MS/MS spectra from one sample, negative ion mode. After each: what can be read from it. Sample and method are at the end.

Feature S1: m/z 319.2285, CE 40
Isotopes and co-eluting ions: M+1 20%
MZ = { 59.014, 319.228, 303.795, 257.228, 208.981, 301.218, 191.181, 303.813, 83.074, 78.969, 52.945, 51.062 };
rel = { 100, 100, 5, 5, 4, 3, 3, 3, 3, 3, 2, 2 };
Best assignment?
Likely formula C20H32O3 ([M-H]-, ion C20H31O3-). Observed at 9.5 min.

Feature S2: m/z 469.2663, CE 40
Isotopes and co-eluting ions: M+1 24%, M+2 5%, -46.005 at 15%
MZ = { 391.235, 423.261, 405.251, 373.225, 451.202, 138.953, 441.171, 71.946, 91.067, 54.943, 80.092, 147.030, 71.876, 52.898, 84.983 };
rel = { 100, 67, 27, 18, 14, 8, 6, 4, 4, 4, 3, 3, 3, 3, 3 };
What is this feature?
Mass differences fit CH2O2 to 423.261, CH2O2 + H2O to 405.251. Ranked ion formulas (unconfirmed): C21H41O11- (57% of fragment height). Observed at 9.4 min.

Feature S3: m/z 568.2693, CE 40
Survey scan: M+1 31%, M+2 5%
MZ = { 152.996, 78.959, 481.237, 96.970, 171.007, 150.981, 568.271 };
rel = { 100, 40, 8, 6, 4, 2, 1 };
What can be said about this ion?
A weak lead: LPS 22:6, C28H44NO9P, [M-H]-. Observed at 9.5 min.

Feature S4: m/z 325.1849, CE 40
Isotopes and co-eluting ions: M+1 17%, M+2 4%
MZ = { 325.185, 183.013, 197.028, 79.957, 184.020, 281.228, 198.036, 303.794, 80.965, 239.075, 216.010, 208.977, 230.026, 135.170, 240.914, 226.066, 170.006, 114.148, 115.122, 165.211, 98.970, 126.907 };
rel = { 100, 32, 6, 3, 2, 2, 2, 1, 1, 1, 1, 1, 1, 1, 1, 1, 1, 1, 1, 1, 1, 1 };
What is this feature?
[M-H]- of C18H30O3S; a weak lead is 4-dodecan-6-ylbenzenesulfonic acid, CCCCCCC(CCCCC)c1ccc(S(=O)(=O)O)cc1 or something close to it. Class: Benzene and substituted derivatives. Observed at 9.4 min.
Candidates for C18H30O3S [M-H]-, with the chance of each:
  4-dodecan-3-ylbenzenesulfonic acid, CCCCCCCCCC(CC)c1ccc(S(=O)(=O)O)cc1 30%
  4-dodecan-2-ylbenzenesulfonic acid, CCCCCCCCCCC(C)c1ccc(S(=O)(=O)O)cc1 9%
  4-dodecan-6-ylbenzenesulfonic acid, CCCCCCC(CCCCC)c1ccc(S(=O)(=O)O)cc1 3%
  4-(4,6,8-trimethylnonan-3-yl)benzenesulfonic acid, CCC(c1ccc(S(=O)(=O)O)cc1)C(C)CC(C)CC(C)C 3%
  other 55%

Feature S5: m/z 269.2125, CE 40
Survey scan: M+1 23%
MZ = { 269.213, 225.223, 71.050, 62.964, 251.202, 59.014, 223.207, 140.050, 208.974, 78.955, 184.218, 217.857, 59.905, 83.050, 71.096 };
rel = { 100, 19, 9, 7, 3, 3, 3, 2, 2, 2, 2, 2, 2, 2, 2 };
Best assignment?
Mass differences fit H2O to 251.202, CO2 to 225.223, CH2O2 to 223.207. Tentative composition C16H29O3-. Observed at 9.4 min.

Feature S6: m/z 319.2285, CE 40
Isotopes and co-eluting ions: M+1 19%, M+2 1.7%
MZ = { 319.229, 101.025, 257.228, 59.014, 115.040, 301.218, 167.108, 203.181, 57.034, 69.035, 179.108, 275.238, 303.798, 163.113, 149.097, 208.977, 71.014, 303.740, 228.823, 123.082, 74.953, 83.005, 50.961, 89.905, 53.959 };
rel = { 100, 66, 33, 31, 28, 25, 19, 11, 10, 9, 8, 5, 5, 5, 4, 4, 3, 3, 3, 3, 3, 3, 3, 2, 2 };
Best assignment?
Mass differences fit H2O to 301.218. Likely the lipid FA 20:4;O (C20H32O3, [M-H]-). Observed at 9.3 min.

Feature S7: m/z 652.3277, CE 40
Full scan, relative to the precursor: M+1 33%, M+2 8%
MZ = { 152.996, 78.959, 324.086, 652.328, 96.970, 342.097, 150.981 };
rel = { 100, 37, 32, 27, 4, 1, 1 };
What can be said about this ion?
Likely formula C33H52NO10P ([M-H]-, ion C33H51NO10P-). Class: Glycerophospholipids. Observed at 9.5 min.
Candidates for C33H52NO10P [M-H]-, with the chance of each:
  CCC=CCC=CCC=CCC=CCC=CCC=CCCC(=O)OCC(O)COP(=O)(O)OCC(NC(=O)CCCC)C(=O)O 26%
  CCC=CCC=CCC=CCC=CCC=CCC=CCCC(=O)NC(COP(=O)(O)OCC(O)COC(=O)CCCC)C(=O)O 4%
  other 70%

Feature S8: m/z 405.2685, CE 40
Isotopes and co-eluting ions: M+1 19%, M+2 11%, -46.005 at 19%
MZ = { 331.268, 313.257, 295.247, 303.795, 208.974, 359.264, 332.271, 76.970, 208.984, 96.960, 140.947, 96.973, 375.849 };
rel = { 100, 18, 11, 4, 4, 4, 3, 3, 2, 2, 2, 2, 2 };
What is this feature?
Mass differences fit C2H2O3 to 331.268. Ranked ion formulas (unconfirmed): C21H41O5S- (66% of fragment height). Observed at 9.5 min.

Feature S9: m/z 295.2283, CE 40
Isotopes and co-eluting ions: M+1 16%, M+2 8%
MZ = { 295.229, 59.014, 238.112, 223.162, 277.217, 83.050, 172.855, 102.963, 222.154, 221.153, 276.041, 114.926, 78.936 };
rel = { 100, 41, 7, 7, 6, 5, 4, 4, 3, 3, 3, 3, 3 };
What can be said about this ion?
Mass differences fit H2O to 277.217. Likely formula C18H32O3 ([M-H]-, ion C18H31O3-). A better scan would help confirm this. Observed at 9.4 min.

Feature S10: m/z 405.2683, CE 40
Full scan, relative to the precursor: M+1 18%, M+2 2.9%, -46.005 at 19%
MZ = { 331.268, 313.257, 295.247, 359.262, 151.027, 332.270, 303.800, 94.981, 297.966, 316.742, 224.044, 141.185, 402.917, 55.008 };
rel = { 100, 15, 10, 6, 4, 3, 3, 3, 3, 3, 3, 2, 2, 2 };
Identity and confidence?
Mass differences fit C2H2O3 to 331.268. Ranked ion formulas (unconfirmed): C21H41O5S- (59% of fragment height). Observed at 9.4 min.

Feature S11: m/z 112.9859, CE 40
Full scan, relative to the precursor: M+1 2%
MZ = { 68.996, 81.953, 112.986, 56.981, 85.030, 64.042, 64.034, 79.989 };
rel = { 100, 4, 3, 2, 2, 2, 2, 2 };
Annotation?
Mass differences fit CO2 to 68.996. [M-H]- of C2HF3O2; a weak lead is Trifluoroacetic acid, O=C(O)C(F)(F)F or something close to it. Observed at 9.4 min.
Candidates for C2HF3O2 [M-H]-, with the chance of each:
  Trifluoroacetic acid, O=C(O)C(F)(F)F 48%
  other 52%

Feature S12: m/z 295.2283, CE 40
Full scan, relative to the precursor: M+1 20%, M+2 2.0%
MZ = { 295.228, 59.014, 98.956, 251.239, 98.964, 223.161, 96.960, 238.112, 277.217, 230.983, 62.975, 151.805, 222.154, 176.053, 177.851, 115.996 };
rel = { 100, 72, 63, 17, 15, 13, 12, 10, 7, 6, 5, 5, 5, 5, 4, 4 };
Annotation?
Mass differences fit CO2 to 251.239. Tentative composition C18H31O3-. Observed at 9.5 min.

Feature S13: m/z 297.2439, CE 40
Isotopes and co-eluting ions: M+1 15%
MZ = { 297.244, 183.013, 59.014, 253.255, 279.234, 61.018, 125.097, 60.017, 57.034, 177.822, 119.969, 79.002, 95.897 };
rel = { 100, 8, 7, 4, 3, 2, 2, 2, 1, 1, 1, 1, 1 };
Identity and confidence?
Mass differences fit H2O to 279.234, CO2 to 253.255. Tentative composition C18H33O3-. Observed at 9.4 min.

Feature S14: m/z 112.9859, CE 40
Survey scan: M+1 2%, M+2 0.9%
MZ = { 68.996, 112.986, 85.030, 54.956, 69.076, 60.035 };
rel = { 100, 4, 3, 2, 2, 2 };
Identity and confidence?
Mass differences fit CO2 to 68.996. Tentatively Trifluoroacetic acid, O=C(O)C(F)(F)F (C2HF3O2, [M-H]-). Observed at 9.4 min.
Candidates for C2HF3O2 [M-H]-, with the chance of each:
  Trifluoroacetic acid, O=C(O)C(F)(F)F 56%
  2,2-difluoro-2-hydroxyacetyl fluoride, O=C(F)C(O)(F)F 8%
  3,3,4-trifluorodioxetane, FC1OOC1(F)F 3%
  other 33%

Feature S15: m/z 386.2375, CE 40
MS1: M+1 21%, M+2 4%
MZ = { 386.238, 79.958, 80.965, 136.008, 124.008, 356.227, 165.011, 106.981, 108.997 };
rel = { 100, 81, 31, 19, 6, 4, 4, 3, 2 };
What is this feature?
A weak lead: FA 18:2 amide of taurine, C20H37NO4S, [M-H]-. Observed at 9.5 min.

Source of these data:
Source: Homo sapiens
Instrument: Thermo Q Exactive HF-X Orbitrap
Treatment: beta-glucan plus physiologic carbon sources
Method: reversed phase C18, negative mode
Material: monocytes (cultured cells)
Run details: chromatography: Reversed phase; ACQUITY UPLC BEH C18 (100 x 2.1mm,1.7um); sample source: Cultured cells
Study: Lactate activates trained immunity by fueling the tricarboxylic acid cycle and regulating histone lactylation
